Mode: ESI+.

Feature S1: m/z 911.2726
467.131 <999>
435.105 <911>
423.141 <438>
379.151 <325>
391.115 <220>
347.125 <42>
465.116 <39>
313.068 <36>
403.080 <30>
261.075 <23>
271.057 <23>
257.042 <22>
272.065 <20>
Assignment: Best ion formula, uncertain: C46H48NaO18+. Estimated probability 0.81. RT 4.9 min.
Fragment ions: 347.125 C20H20NaO4+ | 391.115 C21H20NaO6+ | 435.105 C22H20NaO8+ | 467.131 C23H24NaO9+

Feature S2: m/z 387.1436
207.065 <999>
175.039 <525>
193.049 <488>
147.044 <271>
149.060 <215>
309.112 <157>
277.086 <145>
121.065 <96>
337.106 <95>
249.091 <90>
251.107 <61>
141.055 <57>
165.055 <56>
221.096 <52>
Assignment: Likely formula C21H22O7 ([M+H]+, ion C21H23O7+). Estimated probability 0.77. RT 4.9 min.
Fragment ions: 121.065 C8H9O+ | 141.055 C7H9O3+ | 147.044 C9H7O2+ | 149.060 C9H9O2+ | 165.055 C9H9O3+ | 175.039 C10H7O3+ | 193.049 C10H9O4+ | 207.065 C11H11O4+ | 221.096 C16H13O+ | 249.091 C17H13O2+ | 251.107 C17H15O2+ | 277.086 C18H13O3+

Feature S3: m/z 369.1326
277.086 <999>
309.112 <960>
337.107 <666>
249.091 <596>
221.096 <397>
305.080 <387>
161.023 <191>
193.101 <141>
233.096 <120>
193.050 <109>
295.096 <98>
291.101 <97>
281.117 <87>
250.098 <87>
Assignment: Likely formula C21H20O6 ([M+H]+, ion C21H21O6+). Estimated probability 0.73. RT 4.9 min.
Fragment ions: 161.023 C9H5O3+ | 193.050 C10H9O4+ | 193.101 C15H13+ | 221.096 C16H13O+ | 233.096 C17H13O+ | 249.091 C17H13O2+ | 277.086 C18H13O3+ (C3H8O3 lost) | 281.117 C18H17O3+ (C3H4O3 lost)

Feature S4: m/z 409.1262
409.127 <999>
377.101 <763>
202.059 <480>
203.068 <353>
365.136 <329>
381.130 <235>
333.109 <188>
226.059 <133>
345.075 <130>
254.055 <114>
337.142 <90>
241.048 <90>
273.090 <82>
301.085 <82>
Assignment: Best ion formula, uncertain: C21H22NaO7+. Another ion of the same compound would help confirm this. Estimated probability 0.79. RT 4.9 min.
Fragment ions: 202.059 C10H11NaO3+• | 203.068 C10H12NaO3+ | 241.048 C12H10NaO4+ | 254.055 C13H11NaO4+• | 273.090 C17H14NaO2+ | 301.085 C18H14NaO3+ | 337.142 C19H22NaO4+ (C2O3 lost) | 365.136 C20H22NaO5+ (CO2 lost) | 377.101 C20H18NaO6+ (CH4O lost) | 409.127 C21H22NaO7+ (precursor)

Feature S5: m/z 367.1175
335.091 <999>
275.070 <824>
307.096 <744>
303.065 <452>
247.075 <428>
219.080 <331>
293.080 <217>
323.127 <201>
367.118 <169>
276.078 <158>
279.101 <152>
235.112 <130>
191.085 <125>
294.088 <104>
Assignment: Composition C21H19O6+; not identified further. Estimated probability 0.99. RT 4.9 min.
Fragment ions: 191.085 C15H11+ | 219.080 C16H11O+ | 235.112 C17H15O+ | 247.075 C17H11O2+ | 275.070 C18H11O3+ (C3H8O3 lost) | 276.078 C18H12O3+• | 279.101 C18H15O3+ (C3H4O3 lost) | 293.080 C18H13O4+ (C3H6O2 lost) | 294.088 C18H14O4+• | 303.065 C19H11O4+ (C2H8O2 lost) | 367.118 C21H19O6+ (precursor)

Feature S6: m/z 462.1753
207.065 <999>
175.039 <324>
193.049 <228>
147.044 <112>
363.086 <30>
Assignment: Likely formula C23H24O9 ([M+NH4]+, ion C23H28NO9+). Estimated probability 0.80. RT 4.9 min.
Fragment ions: 147.044 C9H7O2+ | 175.039 C10H7O3+ | 193.049 C10H9O4+ | 207.065 C11H11O4+

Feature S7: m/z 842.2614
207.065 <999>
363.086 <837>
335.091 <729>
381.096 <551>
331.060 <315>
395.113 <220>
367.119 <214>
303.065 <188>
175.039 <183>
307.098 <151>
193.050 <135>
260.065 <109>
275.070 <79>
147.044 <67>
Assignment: Best ion formula, uncertain: C44H44NO16+. Another ion of the same compound would help confirm this. Estimated probability 0.61. RT 4.9 min.
Fragment ions: 147.044 C9H7O2+ | 175.039 C10H7O3+ | 193.050 C10H9O4+ | 207.065 C11H11O4+ | 303.065 C19H11O4+ | 307.098 C19H15O4+ | 331.060 C20H11O5+ | 335.091 C20H15O5+ | 367.119 C21H19O6+ | 395.113 C22H19O7+

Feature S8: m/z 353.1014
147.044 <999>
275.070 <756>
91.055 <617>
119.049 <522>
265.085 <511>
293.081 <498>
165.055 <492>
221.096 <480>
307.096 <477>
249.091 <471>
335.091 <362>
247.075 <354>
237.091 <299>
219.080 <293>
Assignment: Likely formula C20H16O6 ([M+H]+, ion C20H17O6+). Estimated probability 0.84. RT 5.0 min.
Structure candidates for C20H16O6 [M+H]+, most likely first: Leprapinic acid, COC(=O)C(=C1OC(=O)C(c2ccccc2)C1=O)c1ccccc1OC (8%) | Pinastric acid, COC(=O)C(=C1OC(=O)C(c2ccc(OC)cc2)=C1O)c1ccccc1 (3%) | not listed (89%)
Fragment ions: 91.055 C7H7+ | 119.049 C8H7O+ | 147.044 C9H7O2+ | 165.055 C9H9O3+ | 219.080 C16H11O+ | 221.096 C16H13O+ | 237.091 C16H13O2+ | 247.075 C17H11O2+ | 249.091 C17H13O2+ | 275.070 C18H11O3+ (C2H6O3 lost) | 293.081 C18H13O4+ (C2H4O2 lost) | 307.096 C19H15O4+ (CH2O2 lost) | 335.091 C20H15O5+ (H2O lost)

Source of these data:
Sample origin: Stachytarpheta cayennensis
Mass spectrometer: Q Exactive
This injection: extract: methanol-water (4:1); material: plant; method: C18 reverse phase, positive mode, Q Exactive; latitude and longitude as deposited: 21.63 N, 158.04 W
Dataset: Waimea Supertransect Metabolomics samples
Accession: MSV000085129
